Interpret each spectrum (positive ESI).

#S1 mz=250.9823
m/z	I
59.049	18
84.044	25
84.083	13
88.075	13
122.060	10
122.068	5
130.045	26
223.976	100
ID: Unassigned. RT = 5.1 min

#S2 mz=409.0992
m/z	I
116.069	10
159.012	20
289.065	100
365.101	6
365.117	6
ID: Likely formula C16H22N2O8 ([M+K]+, ion C16H22KN2O8+). Class: Organooxygen compounds. Another ion of the same compound would help confirm this. RT = 5.0 min.
Peak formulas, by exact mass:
  116.069: C5H10NO2+
  159.012: C2H7O8+

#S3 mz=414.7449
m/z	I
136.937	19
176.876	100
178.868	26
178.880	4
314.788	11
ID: Likely inorganic or metal-containing ion. RT = 5.0 min

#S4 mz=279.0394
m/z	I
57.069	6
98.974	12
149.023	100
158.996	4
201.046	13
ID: Low-mass fragments fit 57.069 C4H9+. Formula candidates: C12H11N2O4S+ (96% of fragment height). RT = 4.8 min

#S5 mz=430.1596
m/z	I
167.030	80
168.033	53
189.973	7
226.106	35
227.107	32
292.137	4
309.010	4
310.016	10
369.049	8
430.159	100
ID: Best ion formula, uncertain: C19H25N3NaO7+. Another ion of the same compound would help confirm this. RT = 4.8 min.
Peak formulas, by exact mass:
  227.107: C15H15O2+
  430.159: C19H25N3NaO7+ precursor

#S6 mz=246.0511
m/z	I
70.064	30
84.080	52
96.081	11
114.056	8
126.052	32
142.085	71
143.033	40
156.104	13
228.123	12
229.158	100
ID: Low-mass fragments fit 114.056 C5H8NO2+, 96.081 C6H10N+, 84.080 C5H10N+, 70.064 C4H8N+. Commonly read as 84.080 (lysine or pipecolate immonium), 70.064 (proline immonium), though other structures fit. RT = 4.8 min

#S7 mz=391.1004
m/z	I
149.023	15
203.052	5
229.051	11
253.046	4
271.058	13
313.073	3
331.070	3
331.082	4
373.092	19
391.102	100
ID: Losses from the precursor: H2O to 373.092, C2H4O2 to 331.082, C6H10O5 to 229.051. Formula candidates: C11H23N2O11S+ (96% of fragment height); C13H20N4O8P+ (96% of fragment height). RT = 4.8 min

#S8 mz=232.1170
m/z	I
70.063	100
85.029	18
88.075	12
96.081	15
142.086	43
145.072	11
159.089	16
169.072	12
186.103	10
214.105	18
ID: Composition C10H18NO5+; not identified further. This scan alone may not settle the call. RT = 5.0 min.
Peak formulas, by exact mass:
  70.063: C4H8N+
  85.029: C4H5O2+
  88.075: C4H10NO+
  96.081: C6H10N+
  142.086: C7H12NO2+ (C3H6O3 lost)
  214.105: C10H16NO4+ (H2O lost)

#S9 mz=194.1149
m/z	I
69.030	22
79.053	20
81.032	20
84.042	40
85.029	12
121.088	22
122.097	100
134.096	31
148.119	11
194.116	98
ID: Likely formula C11H15NO2 ([M+H]+, ion C11H16NO2+). This scan alone may not settle the call. RT = 4.9 min.
Peak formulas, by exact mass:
  79.053: C6H7+
  81.032: C5H5O+
  85.029: C4H5O2+
  122.097: C8H12N+ (C3H4O2 lost)
  134.096: C9H12N+ (C2H4O2 lost)
  194.116: C11H16NO2+ precursor

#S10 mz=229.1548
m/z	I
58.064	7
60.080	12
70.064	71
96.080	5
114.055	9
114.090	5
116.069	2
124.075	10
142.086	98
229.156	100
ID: Likely formula C11H20N2O3 ([M+H]+, ion C11H21N2O3+). RT = 4.8 min.
Peak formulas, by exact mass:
  58.064: C3H8N+
  60.080: C3H10N+
  70.064: C4H8N+
  96.080: C6H10N+
  114.055: C5H8NO2+
  114.090: C6H12NO+
  124.075: C7H10NO+
  142.086: C7H12NO2+ (C4H9NO lost)
  229.156: C11H21N2O3+ precursor

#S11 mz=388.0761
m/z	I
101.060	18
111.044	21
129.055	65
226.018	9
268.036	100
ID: Best ion formula, uncertain: C17H19KNO7+. Another ion of the same compound would help confirm this. RT = 4.8 min.
Peak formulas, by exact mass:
  101.060: C5H9O2+
  111.044: C6H7O2+
  129.055: C6H9O3+
  268.036: C13H11KNO3+

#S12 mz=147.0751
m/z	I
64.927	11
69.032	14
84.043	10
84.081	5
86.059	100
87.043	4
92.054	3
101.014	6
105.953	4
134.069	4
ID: Tentatively 4-Ureido-butyric acid, NC(=O)NCCCC(=O)O (C5H10N2O3, [M+H]+). Class: Carboxylic acids and derivatives. RT = 5.1 min.
Candidates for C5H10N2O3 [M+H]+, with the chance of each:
  4-Ureido-butyric acid, NC(=O)NCCCC(=O)O: 0.62
  something else: 0.38
Peak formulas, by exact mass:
  69.032: C4H5O+ (CH6N2O2 lost)
  84.043: C4H6NO+ (CH5NO2 lost)
  86.059: C4H8NO+ (CH3NO2 lost)

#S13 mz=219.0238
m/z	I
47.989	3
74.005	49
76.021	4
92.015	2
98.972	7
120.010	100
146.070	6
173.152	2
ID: Formula candidates: C7H11N2O2S2+ (75% of fragment height). RT = 4.9 min

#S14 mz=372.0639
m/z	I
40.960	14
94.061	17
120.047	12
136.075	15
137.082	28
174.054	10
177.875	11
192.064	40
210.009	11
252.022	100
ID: Formula candidates: C17H14N3O5S+ (84% of fragment height). RT = 5.0 min

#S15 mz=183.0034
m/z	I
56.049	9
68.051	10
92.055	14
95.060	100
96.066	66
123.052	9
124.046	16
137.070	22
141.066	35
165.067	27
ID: No confident match or formula. RT = 4.9 min

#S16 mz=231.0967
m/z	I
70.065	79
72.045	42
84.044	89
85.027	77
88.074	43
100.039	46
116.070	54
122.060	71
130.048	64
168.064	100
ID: Formula candidates: C9H15N2O5+ (89% of fragment height). If right, neutral C9H14N2O5, [M+H]+. Assuming C9H15N2O5+: fragment formulas: 168.064 C8H10NO3+, 130.048 C5H8NO3+, 122.060 C7H8NO+, 116.070 C5H10NO2+, 100.039 C4H6NO2+, 88.074 C4H10NO+, 85.027 C4H5O2+, 84.044 C4H6NO+, 72.045 C3H6NO+, 70.065 C4H8N+. RT = 5.1 min

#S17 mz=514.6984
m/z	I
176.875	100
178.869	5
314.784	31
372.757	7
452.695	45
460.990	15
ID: Likely inorganic or metal-containing ion. RT = 4.9 min

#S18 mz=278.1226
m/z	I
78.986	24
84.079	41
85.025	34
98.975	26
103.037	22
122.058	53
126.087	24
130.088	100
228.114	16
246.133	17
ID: Low-mass fragments fit 103.037 C4H7O3+, 84.079 C5H10N+. Commonly read as 84.079 (lysine or pipecolate immonium), though other structures fit. RT = 5.0 min

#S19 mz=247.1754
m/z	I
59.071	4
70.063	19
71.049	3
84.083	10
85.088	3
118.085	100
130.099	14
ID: Low-mass fragments fit 118.085 C5H12NO2+. Formula candidates: C10H23N4O3+ (72% of fragment height). RT = 5.0 min

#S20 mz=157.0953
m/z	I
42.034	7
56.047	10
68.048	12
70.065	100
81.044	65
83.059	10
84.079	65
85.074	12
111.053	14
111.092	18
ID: Losses from the precursor: C2H6O to 111.053. Formula candidates: C7H13N2O2+ (95% of fragment height). If right, neutral C7H12N2O2, [M+H]+. Assuming C7H13N2O2+: assigned ions: 111.092 C6H11N2+, 111.053 C5H7N2O+, 85.074 C4H9N2+, 84.079 C5H10N+, 83.059 C4H7N2+, 81.044 C4H5N2+, 70.065 C4H8N+, 68.048 C4H6N+, 56.047 C3H6N+, 42.034 C2H4N+. RT = 5.1 min

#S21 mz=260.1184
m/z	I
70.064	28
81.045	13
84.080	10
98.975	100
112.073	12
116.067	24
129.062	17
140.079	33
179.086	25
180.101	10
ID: Low-mass fragments fit 84.080 C5H10N+, 81.045 C4H5N2+, 70.064 C4H8N+. Commonly read as 70.064 (proline immonium), though other structures fit. RT = 5.1 min

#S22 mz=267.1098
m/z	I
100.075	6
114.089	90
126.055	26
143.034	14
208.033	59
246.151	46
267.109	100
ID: Composition C11H20KN2O3+; not identified further. Another ion of the same compound would help confirm this. Some main peaks are unassigned, so the spectrum may be mixed. RT = 4.8 min

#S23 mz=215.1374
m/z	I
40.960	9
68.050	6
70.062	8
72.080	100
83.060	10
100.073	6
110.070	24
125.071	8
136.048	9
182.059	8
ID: Likely formula C10H18N2O3 ([M+H]+, ion C10H19N2O3+). RT = 5.1 min.
Peak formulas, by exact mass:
  68.050: C4H6N+
  72.080: C4H10N+
  83.060: C4H7N2+
  125.071: C6H9N2O+ (C4H10O2 lost)

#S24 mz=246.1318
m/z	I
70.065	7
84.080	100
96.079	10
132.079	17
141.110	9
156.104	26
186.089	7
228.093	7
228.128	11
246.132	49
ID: Losses from the precursor: C6H10O5 to 84.080. Low-mass fragments fit 84.080 C5H10N+, 70.065 C4H8N+. Commonly read as 84.080 (lysine or pipecolate immonium), though other structures fit. Formula candidates: C11H20NO5+ (48% of fragment height). RT = 5.1 min

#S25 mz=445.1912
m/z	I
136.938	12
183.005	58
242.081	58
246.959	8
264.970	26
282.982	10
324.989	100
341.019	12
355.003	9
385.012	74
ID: Likely metal adduct ion. RT = 4.8 min

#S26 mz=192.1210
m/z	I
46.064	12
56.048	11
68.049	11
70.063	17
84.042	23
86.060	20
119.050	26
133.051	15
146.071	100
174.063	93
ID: Losses from the precursor: C6H10O4 to 46.064. Low-mass fragments fit 86.060 C4H8NO+, 70.063 C4H8N+, 56.048 C3H6N+, 46.064 C2H8N+. Commonly read as 70.063 (proline immonium), though other structures fit. RT = 5.1 min

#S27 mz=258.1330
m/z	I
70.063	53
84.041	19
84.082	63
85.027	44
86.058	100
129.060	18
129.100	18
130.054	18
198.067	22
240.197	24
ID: Low-mass fragments fit 86.058 C4H8NO+, 84.082 C5H10N+, 70.063 C4H8N+. Commonly read as 84.082 (lysine or pipecolate immonium), 70.063 (proline immonium), though other structures fit. RT = 5.0 min

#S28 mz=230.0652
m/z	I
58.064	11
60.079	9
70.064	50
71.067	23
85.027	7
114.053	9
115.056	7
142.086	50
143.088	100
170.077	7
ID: Low-mass fragments fit 70.064 C4H8N+, 60.079 C3H10N+, 58.064 C3H8N+. Commonly read as 70.064 (proline immonium), though other structures fit. RT = 4.8 min

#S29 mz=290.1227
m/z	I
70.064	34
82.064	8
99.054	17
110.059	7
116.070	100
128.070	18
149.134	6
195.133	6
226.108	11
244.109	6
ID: Losses from the precursor: CH2O2 + H2O to 226.108, C6H10O5 to 128.070. Low-mass fragments fit 116.070 C5H10NO2+, 70.064 C4H8N+. Commonly read as 70.064 (proline immonium), though other structures fit. RT = 5.1 min

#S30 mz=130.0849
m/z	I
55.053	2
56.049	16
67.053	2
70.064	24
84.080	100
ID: Tentatively Pipecolic acid, O=C(O)C1CCCCN1 (C6H11NO2, [M+H]+). Class: Carboxylic acids and derivatives. RT = 4.9 min.
Candidates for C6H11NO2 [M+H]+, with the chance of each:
  Pipecolic acid, O=C(O)C1CCCCN1: 0.61
  something else: 0.39
Peak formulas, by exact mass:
  56.049: C3H6N+ (C3H6O2 lost)
  70.064: C4H8N+ (C2H4O2 lost)
  84.080: C5H10N+ (CH2O2 lost)

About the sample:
Study design: Metabolites in vinegar were profiled by UPLC-QTOF-MS.
Preparation in this study: UPLC-QTOF-MS of vinegar, positive mode.
Sample: method: positive mode UPLC-QTOF; run type: pooled QC
Dataset: Analysis of metabolites in vinegar using UPLC-Qtof-MS
MassIVE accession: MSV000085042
